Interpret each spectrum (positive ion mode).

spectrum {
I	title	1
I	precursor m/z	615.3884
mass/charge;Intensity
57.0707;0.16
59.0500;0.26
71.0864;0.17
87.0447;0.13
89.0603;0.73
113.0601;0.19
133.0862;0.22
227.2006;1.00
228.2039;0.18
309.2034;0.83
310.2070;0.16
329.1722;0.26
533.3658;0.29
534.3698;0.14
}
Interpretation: Fragments with one fitting formula: 133.0862 C6H13O3+, 113.0601 C6H9O2+, 89.0603 C4H9O2+, 87.0447 C4H7O2+, 71.0864 C5H11+. Often a marker: 133.0862 (polyethylene glycol unit), 89.0603 (polyethylene glycol unit); isomers are possible. Formula: undetermined. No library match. Retention time: 25.2 min.

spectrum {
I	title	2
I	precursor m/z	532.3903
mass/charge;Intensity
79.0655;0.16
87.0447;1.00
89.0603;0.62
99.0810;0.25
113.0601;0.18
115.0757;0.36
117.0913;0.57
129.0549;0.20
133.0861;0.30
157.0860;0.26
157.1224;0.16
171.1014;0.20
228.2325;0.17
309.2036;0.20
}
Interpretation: Fragments with one fitting formula: 133.0861 C6H13O3+, 117.0913 C6H13O2+, 115.0757 C6H11O2+, 89.0603 C4H9O2+, 87.0447 C4H7O2+. Often a marker: 133.0861 (polyethylene glycol unit), 89.0603 (polyethylene glycol unit); isomers are possible. Formula: undetermined. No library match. Retention time: 25.2 min.

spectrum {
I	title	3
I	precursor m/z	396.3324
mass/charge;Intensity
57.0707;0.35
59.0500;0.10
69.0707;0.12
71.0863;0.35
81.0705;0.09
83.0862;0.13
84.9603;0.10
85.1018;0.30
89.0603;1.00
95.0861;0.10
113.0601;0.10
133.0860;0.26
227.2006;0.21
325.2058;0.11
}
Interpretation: Fragments with one fitting formula: 89.0603 C4H9O2+, 85.1018 C6H13+, 83.0862 C6H11+, 71.0863 C5H11+, 69.0707 C5H9+. Often a marker: 89.0603 (polyethylene glycol unit); isomers are possible. Formula: undetermined. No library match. Retention time: 25.2 min.

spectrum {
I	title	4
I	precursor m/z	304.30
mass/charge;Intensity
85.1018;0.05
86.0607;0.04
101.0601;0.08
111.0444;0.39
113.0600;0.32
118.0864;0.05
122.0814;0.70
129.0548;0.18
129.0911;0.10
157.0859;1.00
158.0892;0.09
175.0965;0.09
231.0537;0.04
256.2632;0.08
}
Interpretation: Fragments with one fitting formula: 101.0601 C5H9O2+. Formula: undetermined. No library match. Retention time: 25.2 min.

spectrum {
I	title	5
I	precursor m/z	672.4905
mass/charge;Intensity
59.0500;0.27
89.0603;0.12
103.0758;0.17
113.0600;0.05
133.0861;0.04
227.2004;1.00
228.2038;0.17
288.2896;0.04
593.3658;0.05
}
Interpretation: Fragments with one fitting formula: 113.0600 C6H9O2+, 103.0758 C5H11O2+, 89.0603 C4H9O2+, 59.0500 C3H7O+. Formula: undetermined. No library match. Retention time: 25.2 min.

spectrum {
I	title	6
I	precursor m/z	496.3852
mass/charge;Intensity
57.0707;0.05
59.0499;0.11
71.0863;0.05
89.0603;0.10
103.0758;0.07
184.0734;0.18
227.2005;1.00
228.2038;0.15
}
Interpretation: Fragments with one fitting formula: 103.0758 C5H11O2+, 89.0603 C4H9O2+, 59.0499 C3H7O+. Formula: undetermined. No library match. Retention time: 25.2 min.

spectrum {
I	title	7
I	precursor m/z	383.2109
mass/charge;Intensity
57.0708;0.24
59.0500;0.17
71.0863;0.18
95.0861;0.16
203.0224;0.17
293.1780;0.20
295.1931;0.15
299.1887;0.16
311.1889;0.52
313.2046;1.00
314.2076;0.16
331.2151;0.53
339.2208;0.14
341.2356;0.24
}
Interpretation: Fragments with one fitting formula: 95.0861 C7H11+, 71.0863 C5H11+. Formula: undetermined. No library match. Retention time: 25.2 min.

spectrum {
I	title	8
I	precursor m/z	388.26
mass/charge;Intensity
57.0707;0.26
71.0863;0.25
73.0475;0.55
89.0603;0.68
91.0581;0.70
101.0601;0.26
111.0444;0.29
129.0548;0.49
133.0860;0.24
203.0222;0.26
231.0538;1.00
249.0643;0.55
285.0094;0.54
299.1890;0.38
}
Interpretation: Fragments with one fitting formula: 129.0548 C6H9O3+, 111.0444 C6H7O2+, 101.0601 C5H9O2+, 89.0603 C4H9O2+, 57.0707 C4H9+. Often a marker: 89.0603 (polyethylene glycol unit); isomers are possible. Formula: undetermined. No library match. Retention time: 25.2 min.

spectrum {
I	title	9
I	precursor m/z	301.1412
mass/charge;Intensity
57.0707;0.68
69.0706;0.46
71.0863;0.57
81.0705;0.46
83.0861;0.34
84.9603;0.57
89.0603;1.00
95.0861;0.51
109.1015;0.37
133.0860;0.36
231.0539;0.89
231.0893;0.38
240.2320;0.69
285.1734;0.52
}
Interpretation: Fragments with one fitting formula: 95.0861 C7H11+, 89.0603 C4H9O2+, 81.0705 C6H9+, 71.0863 C5H11+, 57.0707 C4H9+. Often a marker: 89.0603 (polyethylene glycol unit); isomers are possible. Formula: undetermined. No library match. Retention time: 25.2 min.

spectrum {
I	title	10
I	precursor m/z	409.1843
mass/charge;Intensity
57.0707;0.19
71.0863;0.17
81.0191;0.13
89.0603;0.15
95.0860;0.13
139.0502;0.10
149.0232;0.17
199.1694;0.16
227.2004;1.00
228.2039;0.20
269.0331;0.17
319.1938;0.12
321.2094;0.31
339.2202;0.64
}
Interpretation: Fragments with one fitting formula: 139.0502 C6H7N2O2+, 95.0860 C7H11+, 89.0603 C4H9O2+, 71.0863 C5H11+, 57.0707 C4H9+. Formula: undetermined. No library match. Retention time: 25.2 min.

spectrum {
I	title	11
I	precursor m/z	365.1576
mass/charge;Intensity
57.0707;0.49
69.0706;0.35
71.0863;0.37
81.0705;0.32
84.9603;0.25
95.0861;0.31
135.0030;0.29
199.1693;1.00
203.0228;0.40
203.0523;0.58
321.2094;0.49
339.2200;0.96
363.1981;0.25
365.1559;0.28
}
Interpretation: Fragments with one fitting formula: 95.0861 C7H11+, 81.0705 C6H9+, 71.0863 C5H11+, 69.0706 C5H9+, 57.0707 C4H9+. Formula: undetermined. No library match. Retention time: 25.2 min.

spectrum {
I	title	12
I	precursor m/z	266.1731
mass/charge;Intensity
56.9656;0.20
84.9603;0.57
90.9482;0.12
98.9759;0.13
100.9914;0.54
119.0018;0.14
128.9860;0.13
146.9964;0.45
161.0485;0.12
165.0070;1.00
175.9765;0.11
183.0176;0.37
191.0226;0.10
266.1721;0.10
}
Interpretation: Formula: undetermined. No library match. Retention time: 25.2 min.

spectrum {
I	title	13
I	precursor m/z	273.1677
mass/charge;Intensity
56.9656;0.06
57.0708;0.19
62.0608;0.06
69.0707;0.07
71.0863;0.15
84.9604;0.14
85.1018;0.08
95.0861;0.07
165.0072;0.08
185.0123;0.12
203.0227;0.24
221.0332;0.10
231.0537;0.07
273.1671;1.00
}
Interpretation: Fragments with one fitting formula: 95.0861 C7H11+, 85.1018 C6H13+, 71.0863 C5H11+, 69.0707 C5H9+, 62.0608 C2H8NO+. Formula: undetermined. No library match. Retention time: 25.2 min.

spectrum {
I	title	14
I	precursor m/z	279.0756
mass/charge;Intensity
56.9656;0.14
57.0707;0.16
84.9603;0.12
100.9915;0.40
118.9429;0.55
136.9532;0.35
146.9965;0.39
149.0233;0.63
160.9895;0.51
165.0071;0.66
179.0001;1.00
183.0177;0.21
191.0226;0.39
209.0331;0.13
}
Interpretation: Reads as calcium adduct ion (CaC10H18NO4Na+). Estimated probability 0.56. Retention time: 25.2 min.

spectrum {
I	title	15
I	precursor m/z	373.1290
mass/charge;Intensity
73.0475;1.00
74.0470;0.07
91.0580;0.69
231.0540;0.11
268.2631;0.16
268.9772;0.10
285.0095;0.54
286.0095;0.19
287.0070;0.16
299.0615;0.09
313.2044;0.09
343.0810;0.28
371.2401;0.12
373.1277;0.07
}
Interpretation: Formula: undetermined. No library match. Retention time: 25.2 min.

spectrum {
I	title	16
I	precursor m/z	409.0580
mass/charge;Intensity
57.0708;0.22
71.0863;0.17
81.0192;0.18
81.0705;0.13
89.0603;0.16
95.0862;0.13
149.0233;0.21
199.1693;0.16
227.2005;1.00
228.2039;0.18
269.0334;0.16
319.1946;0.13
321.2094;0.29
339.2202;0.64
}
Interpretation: Fragments with one fitting formula: 95.0862 C7H11+, 89.0603 C4H9O2+, 81.0705 C6H9+, 71.0863 C5H11+. Often a marker: 89.0603 (polyethylene glycol unit); isomers are possible. Formula: undetermined. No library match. Retention time: 25.2 min.

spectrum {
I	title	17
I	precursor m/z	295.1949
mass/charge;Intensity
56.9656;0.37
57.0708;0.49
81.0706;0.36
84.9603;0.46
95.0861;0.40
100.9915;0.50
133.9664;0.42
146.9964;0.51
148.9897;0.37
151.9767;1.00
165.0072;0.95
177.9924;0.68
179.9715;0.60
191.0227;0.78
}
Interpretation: Fragments with one fitting formula: 95.0861 C7H11+, 81.0706 C6H9+. Formula: undetermined. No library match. Retention time: 25.2 min.

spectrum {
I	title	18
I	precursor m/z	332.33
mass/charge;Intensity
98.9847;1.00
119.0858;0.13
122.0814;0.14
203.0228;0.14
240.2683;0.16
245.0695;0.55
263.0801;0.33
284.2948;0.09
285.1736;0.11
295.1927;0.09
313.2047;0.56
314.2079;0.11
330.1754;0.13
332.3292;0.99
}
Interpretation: Fragments with one fitting formula: 122.0814 C4H12NO3+, 119.0858 C9H11+. Formula: undetermined. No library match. Retention time: 25.2 min.

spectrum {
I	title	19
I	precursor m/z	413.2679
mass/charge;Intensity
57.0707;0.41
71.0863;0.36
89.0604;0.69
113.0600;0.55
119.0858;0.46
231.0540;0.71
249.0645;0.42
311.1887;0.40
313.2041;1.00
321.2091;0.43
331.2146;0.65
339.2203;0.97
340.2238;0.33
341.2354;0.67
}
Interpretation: Fragments with one fitting formula: 119.0858 C9H11+, 113.0600 C6H9O2+, 89.0604 C4H9O2+, 71.0863 C5H11+, 57.0707 C4H9+. Often a marker: 89.0604 (polyethylene glycol unit); isomers are possible. Formula: undetermined. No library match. Retention time: 25.3 min.

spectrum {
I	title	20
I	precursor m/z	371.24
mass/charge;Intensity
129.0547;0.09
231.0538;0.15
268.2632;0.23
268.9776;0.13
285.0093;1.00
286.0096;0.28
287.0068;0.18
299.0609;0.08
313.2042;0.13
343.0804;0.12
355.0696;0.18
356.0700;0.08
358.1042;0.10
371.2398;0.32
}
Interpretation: Reads as siloxane background ion. Estimated probability 0.95. Retention time: 25.3 min.

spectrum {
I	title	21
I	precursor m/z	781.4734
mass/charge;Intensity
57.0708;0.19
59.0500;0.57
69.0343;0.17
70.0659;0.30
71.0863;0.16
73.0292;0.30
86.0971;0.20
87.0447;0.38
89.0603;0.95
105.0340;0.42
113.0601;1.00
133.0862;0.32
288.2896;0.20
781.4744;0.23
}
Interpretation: Fragments with one fitting formula: 133.0862 C6H13O3+, 113.0601 C6H9O2+, 89.0603 C4H9O2+, 87.0447 C4H7O2+, 59.0500 C3H7O+. Often a marker: 133.0862 (polyethylene glycol unit), 89.0603 (polyethylene glycol unit); isomers are possible. Formula: undetermined. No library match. Retention time: 25.3 min.

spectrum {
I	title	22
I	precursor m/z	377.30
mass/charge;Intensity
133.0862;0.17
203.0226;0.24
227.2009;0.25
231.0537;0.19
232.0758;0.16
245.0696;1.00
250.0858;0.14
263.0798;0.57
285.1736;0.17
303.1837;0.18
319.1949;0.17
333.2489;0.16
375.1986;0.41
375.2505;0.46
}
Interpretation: Fragments with one fitting formula: 133.0862 C6H13O3+. Often a marker: 133.0862 (polyethylene glycol unit); isomers are possible. Formula: undetermined. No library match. Retention time: 25.3 min.

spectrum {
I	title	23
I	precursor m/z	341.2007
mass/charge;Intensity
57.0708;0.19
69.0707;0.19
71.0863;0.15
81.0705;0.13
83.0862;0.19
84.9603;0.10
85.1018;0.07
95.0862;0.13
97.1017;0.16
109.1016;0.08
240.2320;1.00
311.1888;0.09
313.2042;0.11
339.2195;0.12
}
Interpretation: Fragments with one fitting formula: 97.1017 C7H13+, 83.0862 C6H11+, 81.0705 C6H9+, 71.0863 C5H11+, 69.0707 C5H9+. Formula: undetermined. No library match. Retention time: 25.3 min.

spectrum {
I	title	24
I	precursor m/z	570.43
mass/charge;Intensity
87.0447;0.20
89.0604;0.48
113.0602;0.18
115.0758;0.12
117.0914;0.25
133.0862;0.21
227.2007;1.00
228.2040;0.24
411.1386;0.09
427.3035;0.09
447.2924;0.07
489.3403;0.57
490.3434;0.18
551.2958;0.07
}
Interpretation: Fragments with one fitting formula: 133.0862 C6H13O3+, 117.0914 C6H13O2+, 113.0602 C6H9O2+, 89.0604 C4H9O2+, 87.0447 C4H7O2+. Often a marker: 133.0862 (polyethylene glycol unit), 89.0604 (polyethylene glycol unit); isomers are possible. Formula: undetermined. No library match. Retention time: 25.3 min.

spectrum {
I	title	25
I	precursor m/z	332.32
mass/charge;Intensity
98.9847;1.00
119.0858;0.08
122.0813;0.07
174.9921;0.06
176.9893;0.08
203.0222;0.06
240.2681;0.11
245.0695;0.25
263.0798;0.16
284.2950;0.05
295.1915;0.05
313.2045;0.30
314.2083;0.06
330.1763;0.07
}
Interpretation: Fragments with one fitting formula: 122.0813 C4H12NO3+, 119.0858 C9H11+. Formula: undetermined. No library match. Retention time: 25.3 min.

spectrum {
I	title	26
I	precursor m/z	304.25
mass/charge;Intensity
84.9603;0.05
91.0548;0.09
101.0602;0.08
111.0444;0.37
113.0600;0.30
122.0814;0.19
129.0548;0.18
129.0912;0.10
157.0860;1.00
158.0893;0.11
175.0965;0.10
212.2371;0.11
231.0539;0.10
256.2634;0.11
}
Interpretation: Fragments with one fitting formula: 129.0912 C7H13O2+, 122.0814 C4H12NO3+, 101.0602 C5H9O2+, 91.0548 C7H7+. Formula: undetermined. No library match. Retention time: 25.3 min.

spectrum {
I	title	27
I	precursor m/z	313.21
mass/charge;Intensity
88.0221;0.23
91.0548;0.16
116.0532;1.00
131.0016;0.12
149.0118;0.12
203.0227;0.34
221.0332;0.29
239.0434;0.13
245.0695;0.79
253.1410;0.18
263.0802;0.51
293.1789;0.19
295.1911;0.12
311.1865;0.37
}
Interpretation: Fragments with one fitting formula: 91.0548 C7H7+. Often a marker: 91.0548 (benzyl or tropylium); isomers are possible. Formula: undetermined. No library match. Retention time: 25.3 min.

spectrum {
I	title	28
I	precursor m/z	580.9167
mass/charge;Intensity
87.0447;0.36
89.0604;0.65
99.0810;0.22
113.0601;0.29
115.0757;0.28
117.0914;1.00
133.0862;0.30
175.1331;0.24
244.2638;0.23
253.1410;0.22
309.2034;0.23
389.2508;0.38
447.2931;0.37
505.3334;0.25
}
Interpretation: Fragments with one fitting formula: 133.0862 C6H13O3+, 117.0914 C6H13O2+, 113.0601 C6H9O2+, 89.0604 C4H9O2+, 87.0447 C4H7O2+. Often a marker: 133.0862 (polyethylene glycol unit), 89.0604 (polyethylene glycol unit); isomers are possible. Formula: undetermined. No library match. Retention time: 25.4 min.

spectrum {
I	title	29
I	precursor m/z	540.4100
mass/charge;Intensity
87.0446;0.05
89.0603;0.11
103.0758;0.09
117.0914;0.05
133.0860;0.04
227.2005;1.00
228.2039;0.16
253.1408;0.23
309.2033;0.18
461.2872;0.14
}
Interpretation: Fragments with one fitting formula: 117.0914 C6H13O2+, 103.0758 C5H11O2+, 89.0603 C4H9O2+. Formula: undetermined. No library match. Retention time: 25.4 min.

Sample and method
Source: Theonella swinhoei
Instrument: Q Exactive
Preparation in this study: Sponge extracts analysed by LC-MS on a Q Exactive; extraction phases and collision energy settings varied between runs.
Dataset: Theonella swinhoei (white chemotype)
